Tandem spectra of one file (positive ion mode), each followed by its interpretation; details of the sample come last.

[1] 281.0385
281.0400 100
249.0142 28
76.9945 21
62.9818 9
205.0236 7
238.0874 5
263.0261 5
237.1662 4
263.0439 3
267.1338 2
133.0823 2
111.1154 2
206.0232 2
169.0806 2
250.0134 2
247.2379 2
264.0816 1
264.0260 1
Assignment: Mass differences fit CH4O to 249.0142. Elutes at 1.4 min.

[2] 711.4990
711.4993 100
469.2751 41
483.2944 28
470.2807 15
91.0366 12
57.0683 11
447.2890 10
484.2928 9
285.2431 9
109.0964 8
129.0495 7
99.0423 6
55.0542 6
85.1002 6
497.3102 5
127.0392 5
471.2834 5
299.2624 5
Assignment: Low-mass fragments fit 85.1002 C6H13+, 57.0683 C4H9+, 55.0542 C4H7+. Elutes at 3.3 min.

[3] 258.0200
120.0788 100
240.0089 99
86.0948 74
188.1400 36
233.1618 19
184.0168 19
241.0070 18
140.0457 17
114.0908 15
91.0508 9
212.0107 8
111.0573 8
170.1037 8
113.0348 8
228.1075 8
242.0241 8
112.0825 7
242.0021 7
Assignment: Mass differences fit H2O to 240.0089. Ranked ion formulas (unconfirmed): C6H13NO6PS+ (score 0.09, explains 63%). Elutes at 1.5 min.

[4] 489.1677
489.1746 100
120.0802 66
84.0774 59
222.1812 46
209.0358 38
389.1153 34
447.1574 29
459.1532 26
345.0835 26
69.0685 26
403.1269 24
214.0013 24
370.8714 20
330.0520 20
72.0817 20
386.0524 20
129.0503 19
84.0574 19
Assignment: Mass differences fit C2H2O to 447.1574. Low-mass fragments fit 72.0817 C4H10N+, 69.0685 C5H9+. Elutes at 1.6 min.

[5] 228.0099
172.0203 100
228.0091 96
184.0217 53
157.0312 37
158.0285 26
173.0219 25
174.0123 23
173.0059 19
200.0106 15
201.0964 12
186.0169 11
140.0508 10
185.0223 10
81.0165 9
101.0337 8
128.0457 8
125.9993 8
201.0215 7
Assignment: Best ion formula, uncertain: C12H6NO2S+. Confidence 0.57. Elutes at 1.7 min.
Assigned peaks: 228.0091 C12H6NO2S+ precursor; 184.0217 C11H6NS+; 172.0203 C10H6NS+

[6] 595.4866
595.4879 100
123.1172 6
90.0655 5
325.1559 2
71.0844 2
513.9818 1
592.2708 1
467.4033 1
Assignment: Low-mass fragments fit 123.1172 C9H15+, 71.0844 C5H11+. Elutes at 3.6 min.

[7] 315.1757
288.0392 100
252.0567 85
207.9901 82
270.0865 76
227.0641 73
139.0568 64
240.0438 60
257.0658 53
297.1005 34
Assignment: Best ion formula, uncertain: C16H27O6+. May be an in-source fragment. Elutes at 1.7 min.

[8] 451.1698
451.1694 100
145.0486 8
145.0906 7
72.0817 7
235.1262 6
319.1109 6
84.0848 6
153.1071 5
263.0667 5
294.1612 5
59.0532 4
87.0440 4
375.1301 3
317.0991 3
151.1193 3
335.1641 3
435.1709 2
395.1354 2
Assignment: Low-mass fragments fit 87.0440 C4H7O2+, 72.0817 C4H10N+. Elutes at 1.9 min.

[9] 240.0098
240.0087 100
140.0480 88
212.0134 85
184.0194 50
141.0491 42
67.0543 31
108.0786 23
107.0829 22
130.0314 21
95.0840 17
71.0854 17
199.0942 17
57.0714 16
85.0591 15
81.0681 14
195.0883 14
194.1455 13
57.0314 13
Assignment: Mass differences fit CO to 212.0134. Elutes at 1.5 min.

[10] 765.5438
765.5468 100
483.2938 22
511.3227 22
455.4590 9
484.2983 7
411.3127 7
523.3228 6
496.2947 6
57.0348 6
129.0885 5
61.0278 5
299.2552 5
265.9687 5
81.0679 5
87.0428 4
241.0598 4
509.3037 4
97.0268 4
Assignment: Low-mass fragments fit 87.0428 C4H7O2+, 61.0278 C2H5O2+, 57.0348 C3H5O+. Elutes at 3.5 min.

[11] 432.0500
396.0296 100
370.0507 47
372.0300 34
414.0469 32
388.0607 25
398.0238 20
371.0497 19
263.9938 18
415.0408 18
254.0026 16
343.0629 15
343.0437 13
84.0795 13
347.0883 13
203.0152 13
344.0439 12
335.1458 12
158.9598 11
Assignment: Mass differences fit 2 H2O to 396.0296, CO2 to 388.0607, C2H4O2 to 372.0300. Low-mass fragments fit 84.0795 C5H10N+. Elutes at 1.5 min.

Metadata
Source: Antarctic bacteria
Mass spectrometer: Agilent QTOF
Preparation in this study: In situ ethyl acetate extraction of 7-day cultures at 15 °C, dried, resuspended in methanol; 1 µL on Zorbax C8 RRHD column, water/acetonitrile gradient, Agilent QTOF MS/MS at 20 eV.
Treatment: sodium nitroprusside (SNP)
Dataset: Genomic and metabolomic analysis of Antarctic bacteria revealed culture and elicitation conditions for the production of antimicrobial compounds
